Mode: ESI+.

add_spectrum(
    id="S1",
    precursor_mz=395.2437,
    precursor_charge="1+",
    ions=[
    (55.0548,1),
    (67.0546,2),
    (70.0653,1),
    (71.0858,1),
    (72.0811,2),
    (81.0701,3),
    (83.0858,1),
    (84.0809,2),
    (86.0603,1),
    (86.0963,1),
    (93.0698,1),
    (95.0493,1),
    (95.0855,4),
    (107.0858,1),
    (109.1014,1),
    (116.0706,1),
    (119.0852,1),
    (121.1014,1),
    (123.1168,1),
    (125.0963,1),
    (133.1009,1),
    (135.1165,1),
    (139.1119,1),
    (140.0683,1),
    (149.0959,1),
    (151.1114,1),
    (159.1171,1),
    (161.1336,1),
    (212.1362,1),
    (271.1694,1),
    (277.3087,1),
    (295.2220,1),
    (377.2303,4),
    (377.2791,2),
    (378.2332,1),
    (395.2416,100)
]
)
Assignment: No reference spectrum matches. No formula scored well. By mass alone: 161.1336 C12H17+, 159.1171 C12H15+, 135.1165 C10H15+, 133.1009 C10H13+, 123.1168 C9H15+, 119.0852 C9H11+, 116.0706 C5H10NO2+, 109.1014 C8H13+, 107.0858 C8H11+, 95.0855 C7H11+, 93.0698 C7H9+, 86.0963 C5H12N+, 86.0603 C4H8NO+, 84.0809 C5H10N+, 83.0858 C6H11+, 81.0701 C6H9+, 72.0811 C4H10N+, 71.0858 C5H11+, 70.0653 C4H8N+, 67.0546 C5H7+, 55.0548 C4H7+. Commonly read as 86.0963 (leucine or isoleucine immonium), 84.0809 (lysine or pipecolate immonium), 70.0653 (proline immonium), though other structures fit. Retention time: 3.3 min.

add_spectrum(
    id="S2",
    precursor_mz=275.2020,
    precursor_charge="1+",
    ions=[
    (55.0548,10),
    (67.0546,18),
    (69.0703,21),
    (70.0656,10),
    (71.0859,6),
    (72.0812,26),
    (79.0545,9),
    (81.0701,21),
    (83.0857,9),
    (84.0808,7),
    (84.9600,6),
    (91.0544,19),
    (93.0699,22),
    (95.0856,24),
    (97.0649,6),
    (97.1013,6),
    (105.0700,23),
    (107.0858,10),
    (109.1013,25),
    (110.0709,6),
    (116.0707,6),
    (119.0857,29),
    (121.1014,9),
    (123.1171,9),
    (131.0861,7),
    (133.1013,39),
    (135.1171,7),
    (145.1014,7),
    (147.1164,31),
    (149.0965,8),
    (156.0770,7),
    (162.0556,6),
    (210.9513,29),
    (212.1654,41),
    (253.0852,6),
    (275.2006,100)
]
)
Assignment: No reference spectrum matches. No formula scored well. By mass alone: 145.1014 C11H13+, 135.1171 C10H15+, 133.1013 C10H13+, 131.0861 C10H11+, 123.1171 C9H15+, 119.0857 C9H11+, 109.1013 C8H13+, 107.0858 C8H11+, 105.0700 C8H9+, 97.1013 C7H13+, 95.0856 C7H11+, 93.0699 C7H9+, 91.0544 C7H7+, 83.0857 C6H11+, 81.0701 C6H9+, 79.0545 C6H7+, 72.0812 C4H10N+, 71.0859 C5H11+, 70.0656 C4H8N+, 69.0703 C5H9+, 67.0546 C5H7+, 55.0548 C4H7+. Commonly read as 91.0544 (benzyl or tropylium), 70.0656 (proline immonium), though other structures fit. Retention time: 3.4 min.

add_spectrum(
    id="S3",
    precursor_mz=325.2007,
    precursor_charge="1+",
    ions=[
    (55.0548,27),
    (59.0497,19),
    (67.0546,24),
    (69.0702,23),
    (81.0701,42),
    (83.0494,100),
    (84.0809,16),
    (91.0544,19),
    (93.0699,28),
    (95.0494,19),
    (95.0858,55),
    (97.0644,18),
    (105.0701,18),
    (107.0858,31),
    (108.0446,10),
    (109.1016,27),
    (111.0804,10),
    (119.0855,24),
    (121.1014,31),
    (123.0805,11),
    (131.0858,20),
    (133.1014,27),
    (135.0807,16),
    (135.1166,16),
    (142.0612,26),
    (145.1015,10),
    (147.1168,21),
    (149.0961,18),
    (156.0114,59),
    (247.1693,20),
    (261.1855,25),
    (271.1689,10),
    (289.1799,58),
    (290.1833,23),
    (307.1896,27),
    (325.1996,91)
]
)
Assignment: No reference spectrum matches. No formula scored well. Losses from the precursor: H2O to 307.1896, 2 H2O to 289.1799, 3 H2O to 271.1689, CH2O2 + H2O to 261.1855. By mass alone: 147.1168 C11H15+, 145.1015 C11H13+, 135.1166 C10H15+, 133.1014 C10H13+, 131.0858 C10H11+, 119.0855 C9H11+, 109.1016 C8H13+, 107.0858 C8H11+, 105.0701 C8H9+, 95.0858 C7H11+, 93.0699 C7H9+, 91.0544 C7H7+, 84.0809 C5H10N+, 81.0701 C6H9+, 69.0702 C5H9+, 67.0546 C5H7+, 59.0497 C3H7O+, 55.0548 C4H7+. Commonly read as 91.0544 (benzyl or tropylium), 84.0809 (lysine or pipecolate immonium), though other structures fit. Retention time: 3.5 min.

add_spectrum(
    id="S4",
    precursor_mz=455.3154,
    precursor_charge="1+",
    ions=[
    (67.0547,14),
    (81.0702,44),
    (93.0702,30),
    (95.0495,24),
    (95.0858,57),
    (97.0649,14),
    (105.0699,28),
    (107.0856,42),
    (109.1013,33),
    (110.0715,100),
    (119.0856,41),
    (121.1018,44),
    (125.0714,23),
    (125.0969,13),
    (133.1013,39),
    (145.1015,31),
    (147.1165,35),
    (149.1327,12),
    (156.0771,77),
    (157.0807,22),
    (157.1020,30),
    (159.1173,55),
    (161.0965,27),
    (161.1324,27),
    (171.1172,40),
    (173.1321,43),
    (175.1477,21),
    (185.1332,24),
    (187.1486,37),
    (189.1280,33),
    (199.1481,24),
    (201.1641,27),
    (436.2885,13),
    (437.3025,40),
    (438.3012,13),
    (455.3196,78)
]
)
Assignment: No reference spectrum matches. No formula scored well. By mass alone: 171.1172 C13H15+, 161.1324 C12H17+, 159.1173 C12H15+, 157.1020 C12H13+, 149.1327 C11H17+, 145.1015 C11H13+, 133.1013 C10H13+, 125.0969 C8H13O+, 119.0856 C9H11+, 109.1013 C8H13+, 107.0856 C8H11+, 105.0699 C8H9+, 95.0858 C7H11+, 93.0702 C7H9+, 81.0702 C6H9+, 67.0547 C5H7+. Retention time: 3.5 min.

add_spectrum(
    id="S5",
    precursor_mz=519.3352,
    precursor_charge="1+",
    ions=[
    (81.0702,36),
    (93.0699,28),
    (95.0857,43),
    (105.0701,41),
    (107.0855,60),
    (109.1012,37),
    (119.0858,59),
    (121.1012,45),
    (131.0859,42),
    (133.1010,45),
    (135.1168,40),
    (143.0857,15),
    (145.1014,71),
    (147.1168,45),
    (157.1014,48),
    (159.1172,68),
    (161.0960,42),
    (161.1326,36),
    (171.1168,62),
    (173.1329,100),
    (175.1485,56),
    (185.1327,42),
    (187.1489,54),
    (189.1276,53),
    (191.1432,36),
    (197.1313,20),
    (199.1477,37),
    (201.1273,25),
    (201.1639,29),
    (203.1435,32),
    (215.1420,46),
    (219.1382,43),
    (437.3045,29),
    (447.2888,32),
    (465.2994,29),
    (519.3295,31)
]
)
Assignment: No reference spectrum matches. No formula scored well. By mass alone: 173.1329 C13H17+, 171.1168 C13H15+, 161.1326 C12H17+, 159.1172 C12H15+, 157.1014 C12H13+, 147.1168 C11H15+, 145.1014 C11H13+, 143.0857 C11H11+, 135.1168 C10H15+, 133.1010 C10H13+, 131.0859 C10H11+, 119.0858 C9H11+, 109.1012 C8H13+, 107.0855 C8H11+, 105.0701 C8H9+, 95.0857 C7H11+, 93.0699 C7H9+, 81.0702 C6H9+. Retention time: 3.5 min.

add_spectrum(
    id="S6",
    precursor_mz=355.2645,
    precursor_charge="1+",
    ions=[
    (59.0498,8,"C3H7O+"),
    (67.0546,7,"C5H7+"),
    (79.0547,7,"C6H7+"),
    (81.0702,27,"C6H9+"),
    (91.0546,7,"C7H7+"),
    (93.0699,22,"C7H9+"),
    (95.0856,20,"C7H11+"),
    (105.0700,20,"C8H9+"),
    (107.0857,21,"C8H11+"),
    (109.1012,14,"C8H13+"),
    (119.0857,14,"C9H11+"),
    (121.1012,14),
    (131.0858,7,"C10H11+"),
    (133.1016,20,"C10H13+"),
    (135.1171,13,"C10H15+"),
    (139.1117,6,"C9H15O+"),
    (143.0865,6,"C11H11+"),
    (145.1012,17,"C11H13+"),
    (147.1171,14,"C11H15+"),
    (149.1331,8,"C11H17+"),
    (159.1174,28,"C12H15+"),
    (161.1325,12,"C12H17+"),
    (173.1329,9,"C13H17+"),
    (199.1488,9,"C15H19+"),
    (213.1641,23,"C16H21+"),
    (243.0892,10),
    (244.0947,7),
    (257.1046,10),
    (259.1193,55),
    (260.1230,9),
    (273.1850,7,"C18H25O2+ (C6H10 lost)"),
    (294.2434,6),
    (305.0702,53),
    (306.0730,12),
    (323.0826,7),
    (355.2646,100,"precursor")
]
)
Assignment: Ion formula probably C24H35O2+. Retention time: 3.5 min.

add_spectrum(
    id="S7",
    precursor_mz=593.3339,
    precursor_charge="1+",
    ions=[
    (59.9123,4),
    (70.0656,7,"C4H8N+"),
    (81.0339,5,"C5H5O+"),
    (81.0701,6,"C6H9+"),
    (84.0810,10,"C5H10N+"),
    (86.0966,6,"C5H12N+"),
    (93.0697,6,"C7H9+"),
    (95.0860,7,"C7H11+"),
    (109.1011,5,"C8H13+"),
    (110.0712,6,"C5H8N3+"),
    (122.0267,6),
    (122.0709,9,"C6H8N3+"),
    (124.0437,17),
    (167.0935,6,"C7H11N4O+"),
    (240.1752,5,"C17H22N+"),
    (252.9628,5),
    (319.2401,6),
    (337.2522,8,"C24H33O+"),
    (486.3153,5,"C31H40N3O2+"),
    (593.3315,100,"precursor")
]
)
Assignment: Ion formula probably C33H45N4O6+. This scan alone may not settle the call. Retention time: 3.5 min.
Possible structures for C33H44N4O6 [M+H]+ (probability): CCC1=C(C)C(Cc2[nH]c(C=C3N=C(CC4NC(=O)C(C)C4CC)C(C)=C3CCC(=O)O)c(CCC(=O)O)c2C)NC1=O (in silico) (0.11); other (0.89)

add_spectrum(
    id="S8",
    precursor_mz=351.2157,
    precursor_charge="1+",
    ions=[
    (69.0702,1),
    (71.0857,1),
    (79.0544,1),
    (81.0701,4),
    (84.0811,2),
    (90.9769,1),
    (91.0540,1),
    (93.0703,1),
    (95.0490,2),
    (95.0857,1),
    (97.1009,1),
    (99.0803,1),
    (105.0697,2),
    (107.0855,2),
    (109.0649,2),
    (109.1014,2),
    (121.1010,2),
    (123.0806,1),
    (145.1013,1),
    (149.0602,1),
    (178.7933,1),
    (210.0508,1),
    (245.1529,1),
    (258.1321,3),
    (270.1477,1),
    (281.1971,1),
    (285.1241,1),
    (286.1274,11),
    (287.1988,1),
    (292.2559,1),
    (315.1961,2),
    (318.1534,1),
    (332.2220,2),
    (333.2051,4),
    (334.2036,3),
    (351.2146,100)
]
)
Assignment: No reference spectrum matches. No formula scored well. Losses from the precursor: H2O to 333.2051, 2 H2O to 315.1961. By mass alone: 145.1013 C11H13+, 109.1014 C8H13+, 107.0855 C8H11+, 105.0697 C8H9+, 97.1009 C7H13+, 95.0857 C7H11+, 93.0703 C7H9+, 91.0540 C7H7+, 84.0811 C5H10N+, 81.0701 C6H9+, 79.0544 C6H7+, 71.0857 C5H11+, 69.0702 C5H9+. Retention time: 3.5 min.

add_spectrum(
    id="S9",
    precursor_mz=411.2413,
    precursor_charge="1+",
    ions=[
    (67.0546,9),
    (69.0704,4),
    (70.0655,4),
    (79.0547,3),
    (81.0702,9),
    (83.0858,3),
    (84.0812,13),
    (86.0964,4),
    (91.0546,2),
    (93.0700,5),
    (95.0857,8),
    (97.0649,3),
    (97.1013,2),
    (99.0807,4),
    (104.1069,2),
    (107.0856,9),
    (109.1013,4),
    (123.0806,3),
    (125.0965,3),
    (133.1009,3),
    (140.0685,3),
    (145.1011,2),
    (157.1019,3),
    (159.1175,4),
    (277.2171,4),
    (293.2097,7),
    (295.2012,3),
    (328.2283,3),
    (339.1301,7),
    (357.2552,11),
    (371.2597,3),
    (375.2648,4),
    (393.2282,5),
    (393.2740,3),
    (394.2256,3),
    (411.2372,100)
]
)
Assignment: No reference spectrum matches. No formula scored well. Losses from the precursor: HCl to 375.2648. By mass alone: 159.1175 C12H15+, 157.1019 C12H13+, 145.1011 C11H13+, 133.1009 C10H13+, 109.1013 C8H13+, 107.0856 C8H11+, 104.1069 C5H14NO+, 97.1013 C7H13+, 95.0857 C7H11+, 93.0700 C7H9+, 91.0546 C7H7+, 86.0964 C5H12N+, 84.0812 C5H10N+, 83.0858 C6H11+, 81.0702 C6H9+, 79.0547 C6H7+, 70.0655 C4H8N+, 69.0704 C5H9+, 67.0546 C5H7+. Commonly read as 104.1069 (choline), 91.0546 (benzyl or tropylium), 86.0964 (leucine or isoleucine immonium), though other structures fit. Retention time: 3.6 min.

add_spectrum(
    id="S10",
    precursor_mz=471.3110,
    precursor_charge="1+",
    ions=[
    (81.0701,20,"C6H9+"),
    (93.0700,18,"C7H9+"),
    (95.0857,32,"C7H11+"),
    (105.0700,26,"C8H9+"),
    (107.0856,26,"C8H11+"),
    (109.1015,14,"C8H13+"),
    (119.0857,42,"C9H11+"),
    (121.1012,22),
    (131.0857,22,"C10H11+"),
    (133.1014,39,"C10H13+"),
    (135.1169,14,"C10H15+"),
    (140.0684,19),
    (145.1014,35,"C11H13+"),
    (147.1170,24,"C11H15+"),
    (149.1328,12,"C11H17+"),
    (157.1016,23,"C12H13+"),
    (159.1172,51,"C12H15+"),
    (161.0967,16,"C11H13O+"),
    (161.1327,100,"C12H17+"),
    (162.1360,11),
    (169.1017,11,"C13H13+"),
    (171.1173,25,"C13H15+"),
    (173.1328,41,"C13H17+"),
    (175.1488,16,"C13H19+"),
    (177.0911,15,"C11H13O2+"),
    (177.1275,12,"C12H17O+"),
    (185.1328,18,"C14H17+"),
    (187.1482,22,"C14H19+"),
    (189.1278,17,"C13H17O+"),
    (199.1483,15,"C15H19+"),
    (201.1638,11,"C15H21+"),
    (205.1228,13,"C13H17O2+"),
    (215.1435,11,"C15H19O+"),
    (229.1594,16,"C16H21O+"),
    (389.2791,11),
    (407.2956,11,"C28H39O2+ (CH2O2 + H2O lost)")
]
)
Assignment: Likely formula C29H42O5 ([M+H]+, ion C29H43O5+). Retention time: 3.6 min.

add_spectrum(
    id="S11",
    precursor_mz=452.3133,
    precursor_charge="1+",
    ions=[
    (57.0704,7,"C4H9+"),
    (67.0548,3,"C5H7+"),
    (81.0702,5,"C6H9+"),
    (83.0856,5,"C6H11+"),
    (84.0810,5,"C5H10N+"),
    (93.0701,4,"C7H9+"),
    (95.0604,4,"C5H7N2+"),
    (95.0856,5,"C7H11+"),
    (105.0703,3,"C8H9+"),
    (107.0857,6,"C8H11+"),
    (109.1011,5,"C8H13+"),
    (110.0714,43,"C5H8N3+"),
    (111.0552,6,"C5H7N2O+"),
    (111.0808,3,"C7H11O+"),
    (112.0869,5,"C5H10N3+"),
    (119.0855,6,"C9H11+"),
    (121.1013,4),
    (131.0856,4,"C10H11+"),
    (133.1012,5,"C10H13+"),
    (135.1170,3,"C10H15+"),
    (138.0551,4,"C7H8NO2+"),
    (145.1019,5,"C11H13+"),
    (156.0770,29,"C6H10N3O2+"),
    (157.0611,8,"C6H9N2O3+"),
    (159.1171,7,"C12H15+"),
    (161.0969,3,"C11H13O+"),
    (161.1327,8,"C12H17+"),
    (173.1328,4,"C13H17+"),
    (175.1483,3,"C13H19+"),
    (185.1328,3,"C14H17+"),
    (187.1487,4,"C14H19+"),
    (201.1644,3,"C15H21+"),
    (406.3072,18,"C23H40N3O3+ (CH2O2 lost)"),
    (407.3091,7),
    (435.2898,4),
    (452.3130,100,"precursor")
]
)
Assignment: Ion formula probably C24H42N3O5+. This scan alone may not settle the call. Retention time: 3.6 min.

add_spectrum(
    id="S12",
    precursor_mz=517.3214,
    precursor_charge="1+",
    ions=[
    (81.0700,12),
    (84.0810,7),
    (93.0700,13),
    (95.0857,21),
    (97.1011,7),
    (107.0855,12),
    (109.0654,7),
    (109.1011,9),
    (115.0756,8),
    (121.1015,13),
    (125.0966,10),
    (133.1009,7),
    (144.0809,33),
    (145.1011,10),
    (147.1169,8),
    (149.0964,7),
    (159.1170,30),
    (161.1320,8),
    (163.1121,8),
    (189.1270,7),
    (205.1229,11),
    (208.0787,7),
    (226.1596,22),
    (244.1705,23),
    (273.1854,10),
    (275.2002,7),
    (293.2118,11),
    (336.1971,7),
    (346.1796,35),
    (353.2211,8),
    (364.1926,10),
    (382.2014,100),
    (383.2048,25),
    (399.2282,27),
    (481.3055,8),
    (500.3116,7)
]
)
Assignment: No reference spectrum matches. No formula scored well. By mass alone: 159.1170 C12H15+, 147.1169 C11H15+, 145.1011 C11H13+, 144.0809 C10H10N+, 133.1009 C10H13+, 109.1011 C8H13+, 107.0855 C8H11+, 97.1011 C7H13+, 95.0857 C7H11+, 93.0700 C7H9+, 84.0810 C5H10N+, 81.0700 C6H9+. Retention time: 3.6 min.

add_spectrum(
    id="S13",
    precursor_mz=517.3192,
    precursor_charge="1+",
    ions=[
    (67.0547,22,"C5H7+"),
    (81.0703,36,"C6H9+"),
    (93.0701,24,"C7H9+"),
    (95.0856,47,"C7H11+"),
    (107.0856,36,"C8H11+"),
    (109.1015,31,"C8H13+"),
    (118.0863,83),
    (119.0855,46,"C9H11+"),
    (121.1015,34),
    (133.1014,34,"C10H13+"),
    (135.1171,31,"C10H15+"),
    (144.0811,47),
    (145.1012,39,"C11H13+"),
    (146.0601,21),
    (147.1167,33,"C11H15+"),
    (149.1324,27,"C11H17+"),
    (157.1013,22,"C12H13+"),
    (159.1170,39,"C12H15+"),
    (161.1328,29,"C12H17+"),
    (171.1169,25,"C13H15+"),
    (173.1324,49,"C13H17+"),
    (175.1484,100,"C13H19+"),
    (180.0810,22),
    (185.1325,22,"C14H17+"),
    (188.0707,96),
    (193.1588,80,"C13H21O+"),
    (221.1538,96,"C14H21O2+"),
    (244.1695,37),
    (310.1791,24,"C17H26O5+•"),
    (382.2018,47,"C20H30O7+•"),
    (385.2739,26,"C25H37O3+"),
    (453.2981,27,"C29H41O4+ (CH2O2 + H2O lost)"),
    (471.3116,23,"C29H43O5+ (CH2O2 lost)"),
    (481.3004,23),
    (482.2943,23),
    (499.3076,27,"C30H43O6+ (H2O lost)")
]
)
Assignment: Ion formula probably C30H45O7+. This scan alone may not settle the call. Retention time: 3.9 min.

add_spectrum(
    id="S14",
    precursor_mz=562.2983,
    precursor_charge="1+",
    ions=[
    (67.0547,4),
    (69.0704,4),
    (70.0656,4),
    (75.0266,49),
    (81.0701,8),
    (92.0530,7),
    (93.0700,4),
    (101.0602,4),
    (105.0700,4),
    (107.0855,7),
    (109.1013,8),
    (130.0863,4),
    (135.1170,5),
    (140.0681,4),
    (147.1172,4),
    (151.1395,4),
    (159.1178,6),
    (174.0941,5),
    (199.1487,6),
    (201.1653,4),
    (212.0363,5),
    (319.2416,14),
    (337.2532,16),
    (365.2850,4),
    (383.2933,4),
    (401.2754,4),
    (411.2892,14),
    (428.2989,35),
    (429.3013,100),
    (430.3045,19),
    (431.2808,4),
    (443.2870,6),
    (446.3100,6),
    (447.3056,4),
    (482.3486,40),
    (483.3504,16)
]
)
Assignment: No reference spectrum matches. No formula scored well. By mass alone: 159.1178 C12H15+, 135.1170 C10H15+, 109.1013 C8H13+, 107.0855 C8H11+, 81.0701 C6H9+. Retention time: 3.9 min.

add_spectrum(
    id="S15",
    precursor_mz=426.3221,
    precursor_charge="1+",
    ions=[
    (67.0548,7,"C5H7+"),
    (81.0701,17,"C6H9+"),
    (93.0698,10,"C7H9+"),
    (95.0857,19,"C7H11+"),
    (105.0700,8,"C8H9+"),
    (107.0858,15,"C8H11+"),
    (109.1011,14,"C8H13+"),
    (111.0554,7),
    (119.0859,15,"C9H11+"),
    (121.1011,15),
    (123.1172,7,"C9H15+"),
    (131.0858,9,"C10H11+"),
    (133.1011,17,"C10H13+"),
    (135.1166,13,"C10H15+"),
    (145.1014,17,"C11H13+"),
    (147.1174,21,"C11H15+"),
    (149.1325,8,"C11H17+"),
    (157.1013,8,"C12H13+"),
    (159.1170,29,"C12H15+"),
    (161.1329,19,"C12H17+"),
    (163.1123,6,"C11H15O+"),
    (173.1327,19,"C13H17+"),
    (175.1487,12,"C13H19+"),
    (185.1329,7,"C14H17+"),
    (187.1481,10,"C14H19+"),
    (199.1481,7,"C15H19+"),
    (213.1645,8,"C16H21+"),
    (227.1795,7,"C17H23+"),
    (241.1955,7),
    (337.2541,26,"C24H33O+ (H11NO4 lost)"),
    (338.2568,9),
    (355.2638,100,"C24H35O2+ (H9NO3 lost)"),
    (356.2682,25),
    (373.2747,37,"C24H37O3+ (2 H2O + NH3 lost)"),
    (374.2775,9),
    (409.2563,6)
]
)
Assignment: [M+NH4]+ of C24H40O5, probably Muricholic acid, CC(CCC(=O)O)C1CCC2C3C(O)C(O)C4CC(O)CCC4(C)C3CCC12C. Class: Steroids and steroid derivatives. Retention time: 3.9 min.
Possible structures for C24H40O5 [M+NH4]+ (probability): Muricholic acid, CC(CCC(=O)O)C1CCC2C3C(O)C(O)C4CC(O)CCC4(C)C3CCC12C (0.72); CC(CCC(=O)O)C1CCC2C3C(O)CC4CC(O)CCC4(C)C3C(O)CC12C (0.05); other (0.23)

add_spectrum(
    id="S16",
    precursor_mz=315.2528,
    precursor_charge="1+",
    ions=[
    (57.0705,8,"C4H9+"),
    (67.0546,42,"C5H7+"),
    (69.0704,10,"C5H9+"),
    (71.0860,10,"C5H11+"),
    (81.0702,66,"C6H9+"),
    (83.0858,10,"C6H11+"),
    (85.1014,26,"C6H13+"),
    (91.0542,7,"C7H7+"),
    (93.0701,10,"C7H9+"),
    (95.0857,61,"C7H11+"),
    (97.1015,8,"C7H13+"),
    (99.0806,8,"C6H11O+"),
    (105.0336,19,"C7H5O+"),
    (107.0857,11,"C8H11+"),
    (109.1014,27,"C8H13+"),
    (113.0963,33,"C7H13O+"),
    (121.1011,14),
    (123.1170,19,"C9H15+"),
    (133.1014,17,"C10H13+"),
    (135.1170,11,"C10H15+"),
    (137.1327,16,"C10H17+"),
    (147.1172,12,"C11H15+"),
    (149.0600,100),
    (149.0965,7,"C10H13O+"),
    (149.1329,22,"C11H17+"),
    (150.0633,10),
    (159.1171,11,"C12H15+"),
    (172.1339,9),
    (173.1330,10,"C13H17+"),
    (177.1273,7),
    (195.1377,11),
    (243.2116,11,"C18H27+ (H8O4 lost)"),
    (261.2211,12,"C18H29O+ (3 H2O lost)"),
    (279.2318,97,"C18H31O2+ (2 H2O lost)"),
    (280.2355,19),
    (297.2414,10,"C18H33O3+ (H2O lost)")
]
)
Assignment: Likely formula C18H34O4 ([M+H]+, ion C18H35O4+). Retention time: 4.0 min.

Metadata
Organism or sample type: Mus musculus
Instrument: Q Exactive
Study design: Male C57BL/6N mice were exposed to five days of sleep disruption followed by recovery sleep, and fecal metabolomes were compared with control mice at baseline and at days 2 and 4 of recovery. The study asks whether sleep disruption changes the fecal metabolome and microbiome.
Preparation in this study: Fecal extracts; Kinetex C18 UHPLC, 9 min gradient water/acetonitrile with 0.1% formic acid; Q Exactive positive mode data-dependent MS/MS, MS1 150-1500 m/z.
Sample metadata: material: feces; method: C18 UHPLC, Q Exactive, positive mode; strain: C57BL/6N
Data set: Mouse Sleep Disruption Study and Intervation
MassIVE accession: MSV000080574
